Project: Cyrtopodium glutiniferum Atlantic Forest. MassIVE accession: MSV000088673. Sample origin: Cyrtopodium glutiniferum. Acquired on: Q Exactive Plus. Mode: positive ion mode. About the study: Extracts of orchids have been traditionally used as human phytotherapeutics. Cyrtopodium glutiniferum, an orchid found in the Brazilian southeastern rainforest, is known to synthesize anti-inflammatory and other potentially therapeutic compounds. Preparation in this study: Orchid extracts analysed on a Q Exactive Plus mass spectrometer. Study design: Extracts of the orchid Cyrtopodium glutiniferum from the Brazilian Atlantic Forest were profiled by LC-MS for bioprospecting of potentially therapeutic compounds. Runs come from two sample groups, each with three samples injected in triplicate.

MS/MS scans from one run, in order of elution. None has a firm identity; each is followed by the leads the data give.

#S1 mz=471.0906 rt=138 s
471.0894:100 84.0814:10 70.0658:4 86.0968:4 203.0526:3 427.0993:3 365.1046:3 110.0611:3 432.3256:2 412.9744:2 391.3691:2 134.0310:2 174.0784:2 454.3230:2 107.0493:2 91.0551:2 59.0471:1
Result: Low-mass fragments fit 174.0784 C8H8N5+, 110.0611 C6H8NO+, 107.0493 C7H7O+, 91.0551 C7H7+, 86.0968 C5H12N+, 84.0814 C5H10N+, 70.0658 C4H8N+. No confident formula. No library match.

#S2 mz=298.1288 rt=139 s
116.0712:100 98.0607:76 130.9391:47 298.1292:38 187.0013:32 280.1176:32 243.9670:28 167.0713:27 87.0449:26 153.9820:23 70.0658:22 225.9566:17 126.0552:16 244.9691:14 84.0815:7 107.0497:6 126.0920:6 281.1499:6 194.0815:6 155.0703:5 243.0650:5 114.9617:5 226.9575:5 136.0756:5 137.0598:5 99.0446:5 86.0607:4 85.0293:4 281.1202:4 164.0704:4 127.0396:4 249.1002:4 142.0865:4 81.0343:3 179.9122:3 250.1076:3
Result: Likely formula C14H19NO6 ([M+H]+, ion C14H20NO6+). (p = 0.77).
Peak formulas, by exact mass: 70.0658: C4H8N+ | 84.0815: C5H10N+ | 85.0293: C4H5O2+ | 86.0607: C4H8NO+ | 87.0449: C4H7O2+ | 98.0607: C5H8NO+ | 99.0446: C5H7O2+ | 107.0497: C7H7O+ | 116.0712: C5H10NO2+ | 126.0552: C6H8NO2+ | 126.0920: C7H12NO+ | 136.0756: C8H10NO+ | 137.0598: C8H9O2+ | 155.0703: C8H11O3+ | 167.0713: C9H11O3+ | 194.0815: C10H12NO3+ | 298.1292: C14H20NO6+ precursor

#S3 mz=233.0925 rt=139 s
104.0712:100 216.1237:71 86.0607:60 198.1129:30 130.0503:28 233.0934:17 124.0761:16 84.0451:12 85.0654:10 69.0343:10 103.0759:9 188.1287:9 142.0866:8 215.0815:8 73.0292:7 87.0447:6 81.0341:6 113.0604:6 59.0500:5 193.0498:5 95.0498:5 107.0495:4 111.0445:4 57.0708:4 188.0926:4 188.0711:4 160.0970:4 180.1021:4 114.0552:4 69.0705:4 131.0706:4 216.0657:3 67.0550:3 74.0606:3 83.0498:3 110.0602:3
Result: Tentative composition C12H13N2O3+.

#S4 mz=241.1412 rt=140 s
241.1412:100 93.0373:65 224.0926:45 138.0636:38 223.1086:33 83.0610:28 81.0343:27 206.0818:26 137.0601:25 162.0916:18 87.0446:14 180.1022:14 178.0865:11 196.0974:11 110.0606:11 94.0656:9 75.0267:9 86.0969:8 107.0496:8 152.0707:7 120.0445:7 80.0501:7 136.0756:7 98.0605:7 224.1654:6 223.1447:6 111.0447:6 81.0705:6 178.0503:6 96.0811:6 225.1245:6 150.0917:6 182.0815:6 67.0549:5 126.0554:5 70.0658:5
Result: Low-mass fragments fit 96.0811 C6H10N+, 94.0656 C6H8N+, 87.0446 C4H7O2+, 86.0969 C5H12N+, 83.0610 C4H7N2+, 80.0501 C5H6N+, 70.0658 C4H8N+. No confident formula. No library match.

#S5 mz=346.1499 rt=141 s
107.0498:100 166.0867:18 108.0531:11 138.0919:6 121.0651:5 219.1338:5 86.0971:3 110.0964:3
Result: Likely formula C15H20O8 ([M+NH4]+, ion C15H24NO8+). (p = 0.79).
Structure candidates for C15H20O8 [M+NH4]+, most likely first: Salicin, 6'-acetate, CC(=O)OCC1OC(Oc2ccccc2CO)C(O)C(O)C1O 0.11 | other 0.89
Peak formulas, by exact mass: 107.0498: C7H7O+ | 121.0651: C8H9O+ | 166.0867: C9H12NO2+

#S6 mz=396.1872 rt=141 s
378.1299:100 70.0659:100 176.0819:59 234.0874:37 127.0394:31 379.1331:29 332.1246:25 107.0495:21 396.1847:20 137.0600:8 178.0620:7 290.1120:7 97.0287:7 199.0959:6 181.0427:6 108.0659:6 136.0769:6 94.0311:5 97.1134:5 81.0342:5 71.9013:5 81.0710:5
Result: Tentative composition C16H30NO10+. Another ion of the same compound would help confirm this.

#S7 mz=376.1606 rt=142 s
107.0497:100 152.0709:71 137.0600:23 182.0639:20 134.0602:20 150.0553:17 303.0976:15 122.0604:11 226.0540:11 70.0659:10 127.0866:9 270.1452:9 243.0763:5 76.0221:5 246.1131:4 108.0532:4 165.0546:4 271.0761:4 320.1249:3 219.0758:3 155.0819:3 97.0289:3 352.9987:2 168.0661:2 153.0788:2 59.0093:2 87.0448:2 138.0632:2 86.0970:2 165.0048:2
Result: Low-mass fragments fit 152.0709 C8H10NO2+, 150.0553 C8H8NO2+, 122.0604 C7H8NO+, 107.0497 C7H7O+, 70.0659 C4H8N+. No confident formula. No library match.

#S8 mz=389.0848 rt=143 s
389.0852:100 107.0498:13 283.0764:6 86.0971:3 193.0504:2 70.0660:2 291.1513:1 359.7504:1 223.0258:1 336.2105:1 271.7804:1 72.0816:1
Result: Low-mass fragments fit 107.0498 C7H7O+, 86.0971 C5H12N+, 72.0816 C4H10N+. Formula candidates: C15H21N2O6S2+ (score 0.12, explains 66%). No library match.
